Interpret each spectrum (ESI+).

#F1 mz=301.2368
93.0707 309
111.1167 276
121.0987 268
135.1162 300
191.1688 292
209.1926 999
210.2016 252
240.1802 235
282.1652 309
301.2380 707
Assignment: Tentative composition C17H33O4+. Retention 6.1 min.

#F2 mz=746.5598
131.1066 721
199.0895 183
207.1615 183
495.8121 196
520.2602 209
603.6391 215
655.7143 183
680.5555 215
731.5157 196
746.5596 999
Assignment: Tentative composition C37H80NO13+. This ion alone may not settle the call. Retention 6.3 min.

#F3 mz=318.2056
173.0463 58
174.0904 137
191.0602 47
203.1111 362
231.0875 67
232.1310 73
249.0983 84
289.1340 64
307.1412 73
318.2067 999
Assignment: Tentative composition C19H28NO3+. Retention 6.6 min.

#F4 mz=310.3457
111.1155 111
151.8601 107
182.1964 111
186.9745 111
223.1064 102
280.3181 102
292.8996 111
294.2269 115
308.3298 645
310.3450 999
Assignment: Tentative composition C21H44N+. Retention 6.2 min.

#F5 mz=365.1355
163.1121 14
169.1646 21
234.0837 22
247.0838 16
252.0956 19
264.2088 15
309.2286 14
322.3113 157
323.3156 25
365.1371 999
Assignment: Ion formula C20H22NaO5+; adduct and structure open. This ion alone may not settle the call. Retention 6.1 min.

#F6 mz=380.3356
89.0588 76
133.0867 139
169.1978 105
195.1233 349 "C8H19O5+"
252.1439 76
319.2873 76 "C18H39O4+ loss of C2H7NO"
363.2716 83
363.3105 999 "C20H43O5+ loss of NH3"
364.3174 185
365.3254 90
Assignment: [M+NH4]+ of C20H42O5; probably 3,6,9,12-Tetraoxatetracosan-1-ol, CCCCCCCCCCCCOCCOCCOCCOCCO or a near isomer. (p = 0.79). Retention 6.7 min.
Possible structures for C20H42O5 [M+NH4]+ (probability): 3,6,9,12-Tetraoxatetracosan-1-ol, CCCCCCCCCCCCOCCOCCOCCOCCO, p=0.79; other, p=0.21

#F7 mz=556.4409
115.1104 223 "C7H15O+"
117.0898 191 "C6H13O2+"
173.1531 312 "C10H21O2+"
174.1539 107
191.1623 100 "C10H23O3+"
227.2004 96 "C14H27O2+"
231.1931 215 "C13H27O3+"
233.1736 126 "C12H25O4+"
539.4144 389 "C28H59O9+ loss of NH3"
556.4406 999 "C28H62NO9+ (precursor)"
Assignment: Tentative composition C28H62NO9+. (p = 0.58). Retention 6.2 min.
Possible structures for C28H58O9 [M+NH4]+ (probability): CCCCOCC(C)OCC(C)OCC(C)OCC(C)OCC(C)OCC(C)OCC(C)OCC(C)O, p=0.13; other, p=0.87

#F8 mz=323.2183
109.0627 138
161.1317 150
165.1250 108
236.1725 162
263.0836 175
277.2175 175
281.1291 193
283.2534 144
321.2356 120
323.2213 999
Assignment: Tentative composition C17H32NaO4+. This ion alone may not settle the call. Retention 6.1 min.

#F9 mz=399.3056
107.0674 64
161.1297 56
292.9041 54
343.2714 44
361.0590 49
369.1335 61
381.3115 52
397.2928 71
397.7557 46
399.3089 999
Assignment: Tentative composition C21H44NaO5+. This ion alone may not settle the call. Retention 6.7 min.

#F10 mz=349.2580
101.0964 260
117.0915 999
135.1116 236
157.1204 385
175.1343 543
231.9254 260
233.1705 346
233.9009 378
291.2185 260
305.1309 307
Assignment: Tentative composition C18H37O6+. Some main peaks are unassigned, so the spectrum may be mixed. Retention 6.5 min.

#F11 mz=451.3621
89.0575 172
133.0866 999
177.1107 300
213.2216 176 "C14H29O+"
221.1342 260
257.2466 322 "C16H33O2+"
283.1739 534 "C12H27O7+"
284.1788 278
301.2717 282 "C18H37O3+"
451.3636 988 "C24H51O7+ (precursor)"
Assignment: Likely formula C24H50O7 ([M+H]+, ion C24H51O7+). (p = 0.80). Retention 6.7 min.
Possible structures for C24H50O7 [M+H]+ (probability): Hexaethylene glycol monododecyl ether, CCCCCCCCCCCCOCCOCCOCCOCCOCCOCCO, p=0.38; CCCCCCCCOCCOCCOCCOCCOCCOCCCCCCO, p=0.06; CCCCCCCC(CCCC)OCCOCCOCCOCCOCCOCCO, p=0.06; CCCCCCCCCCCCC(O)COCCOCCOCCOCCOCCO, p=0.04; CCCCCCCOCCOCCOCCOCCOCCOCCOCCCCC, p=0.04; other, p=0.42

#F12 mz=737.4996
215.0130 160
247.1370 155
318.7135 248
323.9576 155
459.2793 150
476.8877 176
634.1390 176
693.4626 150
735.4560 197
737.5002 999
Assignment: Tentative composition C36H74NaO13+. This ion alone may not settle the call. Some main peaks are unassigned, so the spectrum may be mixed. Retention 6.6 min.

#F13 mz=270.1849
172.1104 27 "C12H14N+ loss of C6H10O"
173.1177 37
182.0967 34 "C13H12N+ loss of C5H12O"
184.1120 46 "C13H14N+ loss of C5H10O"
186.1261 29 "C13H16N+ loss of C5H8O"
212.1449 54 "C15H18N+ loss of C3H6O"
213.1194 29
214.1591 410 "C15H20N+ loss of C3H4O"
215.1637 121
270.1857 999 "C18H24NO+ (precursor)"
Assignment: Likely formula C18H23NO ([M+H]+, ion C18H24NO+). This scan alone may not settle the call. (p = 0.90). Retention 6.4 min.

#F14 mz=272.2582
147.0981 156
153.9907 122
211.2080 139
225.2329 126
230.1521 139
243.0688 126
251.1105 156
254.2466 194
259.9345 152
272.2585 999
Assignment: Tentative composition C16H34NO2+. Retention 6.0 min.

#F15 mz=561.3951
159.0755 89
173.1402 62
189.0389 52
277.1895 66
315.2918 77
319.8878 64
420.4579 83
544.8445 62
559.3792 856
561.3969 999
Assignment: Tentative composition C28H58NaO9+. This ion alone may not settle the call. Retention 6.5 min.

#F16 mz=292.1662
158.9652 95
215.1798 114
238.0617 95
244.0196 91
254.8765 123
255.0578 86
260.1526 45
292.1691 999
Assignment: Tentative composition C18H23NNaO+. This ion alone may not settle the call. Retention 6.4 min.

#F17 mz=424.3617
89.0604 131
117.0907 71 "C6H13O2+"
133.0867 204
177.1167 114
195.1224 83 "C8H19O5+"
209.0345 55
239.1462 195
407.3365 999 "C22H47O6+ loss of NH3"
408.3432 421
409.3453 60
Assignment: [M+NH4]+ of C22H46O6; probably Laureth-5, CCCCCCCCCCCCOCCOCCOCCOCCOCCO or a near isomer. (p = 0.77). Retention 6.7 min.
Possible structures for C22H46O6 [M+NH4]+ (probability): Laureth-5, CCCCCCCCCCCCOCCOCCOCCOCCOCCO, p=0.77; CCCCCCCCC(C)CCOCCOCCOCCOCCOCCO, p=0.03; other, p=0.20

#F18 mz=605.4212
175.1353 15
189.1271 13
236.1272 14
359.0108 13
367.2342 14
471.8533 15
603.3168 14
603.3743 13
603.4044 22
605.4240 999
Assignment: Tentative composition C30H62NaO10+. This ion alone may not settle the call. Retention 6.6 min.

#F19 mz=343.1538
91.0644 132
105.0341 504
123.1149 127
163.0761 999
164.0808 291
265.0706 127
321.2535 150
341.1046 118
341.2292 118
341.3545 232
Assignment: Tentatively Di(propylene glycol) dibenzoate, CC(COCC(C)OC(=O)c1ccccc1)OC(=O)c1ccccc1 or a related isomer (C20H22O5, [M+H]+). Some main peaks are unassigned, so the spectrum may be mixed. Retention 6.1 min.

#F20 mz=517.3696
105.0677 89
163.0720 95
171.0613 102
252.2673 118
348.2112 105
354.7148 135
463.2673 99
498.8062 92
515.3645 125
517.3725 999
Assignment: Tentative composition C26H54NaO8+. This ion alone may not settle the call. Retention 6.7 min.

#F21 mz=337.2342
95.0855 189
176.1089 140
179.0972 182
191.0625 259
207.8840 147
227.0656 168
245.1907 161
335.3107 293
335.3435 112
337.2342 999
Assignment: Ion formula C18H34NaO4+; adduct and structure open. This ion alone may not settle the call. Retention 6.4 min.

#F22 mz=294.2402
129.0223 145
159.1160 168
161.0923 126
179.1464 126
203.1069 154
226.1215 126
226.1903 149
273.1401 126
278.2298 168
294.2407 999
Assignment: Ion formula C16H33NNaO2+; adduct and structure open. This ion alone may not settle the call. Retention 6.1 min.

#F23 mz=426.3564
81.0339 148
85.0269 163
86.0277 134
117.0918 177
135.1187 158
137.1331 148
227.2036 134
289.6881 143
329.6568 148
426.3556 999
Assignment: Ion formula C25H48NO4+; adduct and structure open. This scan alone may not settle the call. Retention 6.3 min.

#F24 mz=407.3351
89.0606 252
133.0876 575
151.0984 146 "C6H15O4+"
177.1123 407
213.2262 190
239.1499 906 "C10H23O6+"
257.2479 331 "C16H33O2+"
330.8773 155
363.3161 230
407.3358 999 "C22H47O6+ (precursor)"
Assignment: Tentatively Laureth-5, CCCCCCCCCCCCOCCOCCOCCOCCOCCO or a related isomer (C22H46O6, [M+H]+). Likely class: Organooxygen compounds. (p = 0.58). Retention 6.7 min.
Possible structures for C22H46O6 [M+H]+ (probability): Laureth-5, CCCCCCCCCCCCOCCOCCOCCOCCOCCO, p=0.43; CCCCCCCC(C)CCCOCCOCCOCCOCCOCCO, p=0.04; CCCCCC(C)CCCCCOCCOCCOCCOCCOCCO, p=0.03; CCCCCCCCC(C)CCOCCOCCOCCOCCOCCO, p=0.03; other, p=0.47

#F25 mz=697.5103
99.0819 234 "C6H11O+"
101.0980 277 "C6H13O+"
115.0737 229 "C6H11O2+"
117.0904 221 "C6H13O2+"
157.1221 999 "C9H17O2+"
175.1318 346 "C9H19O3+"
215.1638 421 "C12H23O3+"
273.2035 184 "C15H29O4+"
331.2434 170 "C25H31+"
694.4736 173
Assignment: Tentatively PPG (12), CC(O)COC(C)COC(C)COC(C)COC(C)COC(C)COC(C)COC(C)COC(C)COC(C)COC(C)COC(C)CO or a related isomer (C36H74O13, [M+H-H2O]+). (p = 0.58). Retention 6.5 min.
Possible structures for C36H74O13 [M+H-H2O]+ (probability): PPG (12), CC(O)COC(C)COC(C)COC(C)COC(C)COC(C)COC(C)COC(C)COC(C)COC(C)COC(C)COC(C)CO, p=0.41; other, p=0.59

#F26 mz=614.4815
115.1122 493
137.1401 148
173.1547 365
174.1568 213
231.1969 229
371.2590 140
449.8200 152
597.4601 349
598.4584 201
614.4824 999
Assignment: Ion formula C31H68NO10+; adduct and structure open. This scan alone may not settle the call. Retention 6.5 min.

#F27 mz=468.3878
89.0601 94
117.0877 52
133.0849 283
177.1145 52
213.2262 66
257.2483 92 "C16H33O2+"
283.1765 118 "C12H27O7+"
451.3632 999 "C24H51O7+ loss of NH3"
452.3671 317
468.3896 403 "C24H54NO7+ (precursor)"
Assignment: Tentatively Hexaethylene glycol monododecyl ether, CCCCCCCCCCCCOCCOCCOCCOCCOCCOCCO or a related isomer (C24H50O7, [M+NH4]+). (p = 0.67). Retention 6.7 min.
Possible structures for C24H50O7 [M+NH4]+ (probability): Hexaethylene glycol monododecyl ether, CCCCCCCCCCCCOCCOCCOCCOCCOCCOCCO, p=0.67; other, p=0.33

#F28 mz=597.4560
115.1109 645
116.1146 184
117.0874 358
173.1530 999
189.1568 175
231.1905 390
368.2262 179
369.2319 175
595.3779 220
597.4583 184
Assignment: Tentative composition C31H65O10+. This scan alone may not settle the call. Some main peaks are unassigned, so the spectrum may be mixed. Retention 6.5 min.

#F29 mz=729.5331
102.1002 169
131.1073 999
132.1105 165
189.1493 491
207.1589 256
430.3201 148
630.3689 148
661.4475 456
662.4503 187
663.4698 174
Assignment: Ion formula C37H77O13+; adduct and structure open. This scan alone may not settle the call. Retention 6.3 min.

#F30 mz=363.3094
89.0608 193
107.0712 319 "C4H11O3+"
133.0858 329
177.1149 188
195.1234 999 "C8H19O5+"
195.2023 117
257.2416 180
258.2552 155
301.2760 155 "C18H37O3+ loss of C2H6O2"
363.3105 798 "C20H43O5+ (precursor)"
Assignment: Tentatively 3,6,9,12-Tetraoxatetracosan-1-ol, CCCCCCCCCCCCOCCOCCOCCOCCO or a related isomer (C20H42O5, [M+H]+). Likely class: Organooxygen compounds. (p = 0.58). Retention 6.7 min.
Possible structures for C20H42O5 [M+H]+ (probability): 3,6,9,12-Tetraoxatetracosan-1-ol, CCCCCCCCCCCCOCCOCCOCCOCCO, p=0.21; 2-[2-[2-(2-dodecan-5-yloxyethoxy)ethoxy]ethoxy]ethanol, CCCCCCCC(CCCC)OCCOCCOCCOCCO, p=0.04; other, p=0.75

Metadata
Organism or sample type: Homo sapiens
MS platform: maXis
Material: skin swab, armpit
Method: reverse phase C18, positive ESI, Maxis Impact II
Time: Week 7
Clinical group: healthy
Study: Lululemon clothes study
Tags: clothes, beauty
